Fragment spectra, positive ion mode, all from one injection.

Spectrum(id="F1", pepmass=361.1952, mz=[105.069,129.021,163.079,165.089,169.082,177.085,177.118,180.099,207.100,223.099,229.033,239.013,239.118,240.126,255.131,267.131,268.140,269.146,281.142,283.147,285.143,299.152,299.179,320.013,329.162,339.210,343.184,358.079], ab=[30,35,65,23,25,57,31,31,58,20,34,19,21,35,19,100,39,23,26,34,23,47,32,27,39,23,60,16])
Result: Losses from the precursor: H2O to 343.184, C6H6 to 283.147. Elutes at 2.6 min.

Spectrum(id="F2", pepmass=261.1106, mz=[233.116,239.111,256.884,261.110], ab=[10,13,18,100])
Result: Best ion formula, uncertain: C13H18NaO4+. Elutes at 4.1 min.

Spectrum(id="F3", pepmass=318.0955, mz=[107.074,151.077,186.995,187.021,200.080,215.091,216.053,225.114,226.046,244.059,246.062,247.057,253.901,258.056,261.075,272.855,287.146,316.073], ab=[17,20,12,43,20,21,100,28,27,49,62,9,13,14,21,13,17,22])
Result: Unassigned. Elutes at 3.3 min.

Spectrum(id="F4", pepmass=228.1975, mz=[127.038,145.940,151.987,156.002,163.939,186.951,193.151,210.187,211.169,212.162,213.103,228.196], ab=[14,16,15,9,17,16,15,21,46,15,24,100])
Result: Best ion formula, uncertain: C13H26NO2+. A better scan would help confirm this. Elutes at 4.5 min.

Spectrum(id="F5", pepmass=223.0985, mz=[149.022,150.029,162.090,177.055,177.097,178.043], ab=[100,15,12,91,13,10], ion=["C8H5O3+ (C4H10O lost)","","","C10H9O3+ (C2H6O lost)","",""])
Result: Best ion formula, uncertain: C12H15O4+. A better scan would help confirm this. Estimated probability 0.53. Elutes at 4.6 min.
Ranked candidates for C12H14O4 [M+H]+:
Diethyl phthalate, CCOC(=O)c1ccccc1C(=O)OCC (0.43)
not listed (0.57)

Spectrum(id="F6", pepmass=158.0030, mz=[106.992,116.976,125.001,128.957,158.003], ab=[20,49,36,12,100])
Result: Likely inorganic or metal-containing ion. A better scan would help confirm this. Estimated probability 0.68. Elutes at 2.2 min.

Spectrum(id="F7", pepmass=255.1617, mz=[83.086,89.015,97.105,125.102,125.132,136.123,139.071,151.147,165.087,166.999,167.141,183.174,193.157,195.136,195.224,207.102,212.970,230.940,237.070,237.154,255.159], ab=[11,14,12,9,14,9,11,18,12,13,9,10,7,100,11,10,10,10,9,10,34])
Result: Low-mass fragments fit 151.147 C11H19+, 125.132 C9H17+, 83.086 C6H11+. Elutes at 4.5 min.

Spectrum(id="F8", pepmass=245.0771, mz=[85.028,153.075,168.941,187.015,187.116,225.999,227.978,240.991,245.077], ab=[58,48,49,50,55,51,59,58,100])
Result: Best ion formula, uncertain: C12H14NaO4+. This ion alone may not settle the call. Some main peaks are unassigned, so the spectrum may be mixed. Elutes at 4.2 min.

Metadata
Organism: Homo sapiens
MS platform: maXis
Preparation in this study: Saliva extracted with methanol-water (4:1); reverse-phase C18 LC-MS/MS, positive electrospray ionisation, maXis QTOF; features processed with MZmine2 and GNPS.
Run details: clinical group: healthy, caries free; material: saliva; method: C18 reverse phase, ESI positive, maXis; extract: methanol-water (4:1); dentition stage: Mixed
Dataset: Children Saliva
